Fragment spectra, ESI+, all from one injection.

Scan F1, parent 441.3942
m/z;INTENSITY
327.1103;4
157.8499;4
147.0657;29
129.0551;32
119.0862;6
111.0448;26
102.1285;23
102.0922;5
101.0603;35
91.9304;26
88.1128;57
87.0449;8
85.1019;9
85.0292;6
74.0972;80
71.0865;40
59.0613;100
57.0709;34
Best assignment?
Small ions: 119.0862 C9H11+, 102.1285 C6H16N+, 88.1128 C5H14N+, 87.0449 C4H7O2+, 85.1019 C6H13+, 85.0292 C4H5O2+, 74.0972 C4H12N+, 71.0865 C5H11+, 59.0613 C2H7N2+, 57.0709 C4H9+. Eluted at 2.5 min.

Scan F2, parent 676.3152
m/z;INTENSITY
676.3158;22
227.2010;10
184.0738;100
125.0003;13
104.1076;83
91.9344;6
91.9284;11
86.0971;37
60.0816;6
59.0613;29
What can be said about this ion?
Small ions: 104.1076 C5H14NO+, 86.0971 C5H12N+, 60.0816 C3H10N+, 59.0613 C2H7N2+. Often a marker: 104.1076 (choline); isomers are possible. Eluted at 2.4 min.

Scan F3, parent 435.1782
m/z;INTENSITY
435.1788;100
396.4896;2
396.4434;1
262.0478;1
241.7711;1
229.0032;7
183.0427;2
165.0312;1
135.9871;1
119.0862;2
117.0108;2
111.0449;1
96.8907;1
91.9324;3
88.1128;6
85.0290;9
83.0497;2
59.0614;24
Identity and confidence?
Best ion formula, uncertain: C24H28NaO6+. Another ion of the same compound would help confirm this. Eluted at 2.4 min.

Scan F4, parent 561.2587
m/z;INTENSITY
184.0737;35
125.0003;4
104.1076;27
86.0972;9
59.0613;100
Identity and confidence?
Small ions: 104.1076 C5H14NO+, 86.0972 C5H12N+, 59.0613 C2H7N2+. Often a marker: 104.1076 (choline); isomers are possible. Eluted at 2.5 min.

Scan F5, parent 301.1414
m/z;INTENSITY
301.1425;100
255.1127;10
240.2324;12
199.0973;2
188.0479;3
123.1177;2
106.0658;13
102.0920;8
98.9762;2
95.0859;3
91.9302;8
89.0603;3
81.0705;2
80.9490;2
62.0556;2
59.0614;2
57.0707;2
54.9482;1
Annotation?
Best ion formula, uncertain: C13H21N2O6+. The call may need more than this one scan. Estimated probability 0.61. Eluted at 2.4 min.
Annotated peaks: 57.0707 C4H9+ | 59.0614 C2H7N2+ | 81.0705 C6H9+ | 89.0603 C4H9O2+ | 95.0859 C7H11+ | 102.0920 C5H12NO+ | 106.0658 C7H8N+ | 123.1177 C9H15+ | 188.0479 C11H8O3+• | 199.0973 C10H15O4+ | 255.1127 C12H17NO5+• | 301.1425 precursor

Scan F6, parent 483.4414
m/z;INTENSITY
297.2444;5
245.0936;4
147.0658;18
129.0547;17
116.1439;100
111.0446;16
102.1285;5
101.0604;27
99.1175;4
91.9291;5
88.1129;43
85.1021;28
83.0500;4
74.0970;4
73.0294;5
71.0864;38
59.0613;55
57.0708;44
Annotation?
Best ion formula, uncertain: C30H59O4+. This scan alone may not settle the call. Some main peaks are unassigned, so the spectrum may be mixed. Eluted at 2.4 min.

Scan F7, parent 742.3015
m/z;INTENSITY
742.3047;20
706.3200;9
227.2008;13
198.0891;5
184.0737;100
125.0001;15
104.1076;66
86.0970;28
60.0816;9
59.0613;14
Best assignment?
Small ions: 104.1076 C5H14NO+, 86.0970 C5H12N+, 60.0816 C3H10N+, 59.0613 C2H7N2+. Often a marker: 104.1076 (choline); isomers are possible. Eluted at 2.4 min.

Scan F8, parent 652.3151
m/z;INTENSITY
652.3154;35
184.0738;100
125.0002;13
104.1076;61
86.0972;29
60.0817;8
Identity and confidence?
Small ions: 104.1076 C5H14NO+, 86.0972 C5H12N+, 60.0817 C3H10N+. Often a marker: 104.1076 (choline); isomers are possible. Eluted at 2.5 min.

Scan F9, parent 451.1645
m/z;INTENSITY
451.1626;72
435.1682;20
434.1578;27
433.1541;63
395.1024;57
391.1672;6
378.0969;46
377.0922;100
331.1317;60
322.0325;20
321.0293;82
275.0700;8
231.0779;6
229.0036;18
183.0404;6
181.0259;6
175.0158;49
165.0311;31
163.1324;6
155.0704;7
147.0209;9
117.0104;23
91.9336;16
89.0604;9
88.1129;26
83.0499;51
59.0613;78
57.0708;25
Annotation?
Mass differences fit H2O to 433.1541, C4H8 to 395.1024. Small ions: 89.0604 C4H9O2+, 88.1129 C5H14N+, 59.0613 C2H7N2+, 57.0708 C4H9+. Formula candidates: C21H28N2O7P+ (score 0.25, explains 89%). Eluted at 2.4 min.

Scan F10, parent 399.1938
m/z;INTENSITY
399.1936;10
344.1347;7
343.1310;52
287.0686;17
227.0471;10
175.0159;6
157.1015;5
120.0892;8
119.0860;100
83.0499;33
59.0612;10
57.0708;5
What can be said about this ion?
Mass differences fit C4H8 to 343.1310. Small ions: 119.0860 C9H11+, 59.0612 C2H7N2+, 57.0708 C4H9+. Formula candidates: C22H27N2O5+ (score 0.09, explains 88%). Eluted at 2.5 min.

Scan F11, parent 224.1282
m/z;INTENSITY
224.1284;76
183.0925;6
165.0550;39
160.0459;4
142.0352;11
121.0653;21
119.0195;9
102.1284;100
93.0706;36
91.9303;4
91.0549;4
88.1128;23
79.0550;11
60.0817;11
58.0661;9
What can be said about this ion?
Ion formula C12H18NO3+; adduct and structure open. Estimated probability 1.00. Eluted at 2.5 min.
Annotated peaks: 58.0661 C3H8N+ | 60.0817 C3H10N+ | 79.0550 C6H7+ | 88.1128 C5H14N+ | 91.0549 C7H7+ | 93.0706 C7H9+ | 121.0653 C8H9O+ | 165.0550 C9H9O3+ | 224.1284 precursor

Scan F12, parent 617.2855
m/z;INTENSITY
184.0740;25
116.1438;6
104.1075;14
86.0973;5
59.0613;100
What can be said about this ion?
Small ions: 116.1438 C7H18N+, 104.1075 C5H14NO+, 86.0973 C5H12N+, 59.0613 C2H7N2+. Eluted at 2.5 min.

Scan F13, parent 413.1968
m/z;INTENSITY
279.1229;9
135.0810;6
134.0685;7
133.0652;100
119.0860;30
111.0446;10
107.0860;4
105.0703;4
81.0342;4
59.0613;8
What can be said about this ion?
Likely formula C24H28O6 ([M+H]+, ion C24H29O6+). This scan alone may not settle the call. Estimated probability 0.79. Eluted at 2.5 min.
Annotated peaks: 81.0342 C5H5O+ | 105.0703 C8H9+ | 107.0860 C8H11+ | 111.0446 C6H7O2+ | 119.0860 C9H11+ | 133.0652 C9H9O+ | 135.0810 C9H11O+ | 279.1229 C15H19O5+

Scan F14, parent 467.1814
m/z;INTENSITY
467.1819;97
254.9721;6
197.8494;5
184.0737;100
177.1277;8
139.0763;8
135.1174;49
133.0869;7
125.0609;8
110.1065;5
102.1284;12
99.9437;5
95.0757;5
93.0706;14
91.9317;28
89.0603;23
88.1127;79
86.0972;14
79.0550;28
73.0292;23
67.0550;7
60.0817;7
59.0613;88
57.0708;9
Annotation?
Small ions: 135.1174 C10H15+, 102.1284 C6H16N+, 93.0706 C7H9+, 89.0603 C4H9O2+, 88.1127 C5H14N+, 86.0972 C5H12N+, 79.0550 C6H7+, 73.0292 C3H5O2+, 67.0550 C5H7+, 60.0817 C3H10N+, 59.0613 C2H7N2+, 57.0708 C4H9+. Often a marker: 89.0603 (polyethylene glycol unit); isomers are possible. Formula candidates: C25H27N2O7+ (score 0.11, explains 89%). Eluted at 2.5 min.

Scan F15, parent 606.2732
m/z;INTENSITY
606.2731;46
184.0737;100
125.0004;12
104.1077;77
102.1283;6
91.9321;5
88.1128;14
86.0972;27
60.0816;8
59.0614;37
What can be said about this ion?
Small ions: 104.1077 C5H14NO+, 102.1283 C6H16N+, 88.1128 C5H14N+, 86.0972 C5H12N+, 60.0816 C3H10N+, 59.0614 C2H7N2+. Often a marker: 104.1077 (choline); isomers are possible. Eluted at 2.4 min.

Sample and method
Source: Homo sapiens
Instrument: Q-Exactive
Preparation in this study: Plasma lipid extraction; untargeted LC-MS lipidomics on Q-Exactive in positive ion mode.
Method: positive mode LC-MS, Q-Exactive
Clinical group: normal control
Material: plasma
Project: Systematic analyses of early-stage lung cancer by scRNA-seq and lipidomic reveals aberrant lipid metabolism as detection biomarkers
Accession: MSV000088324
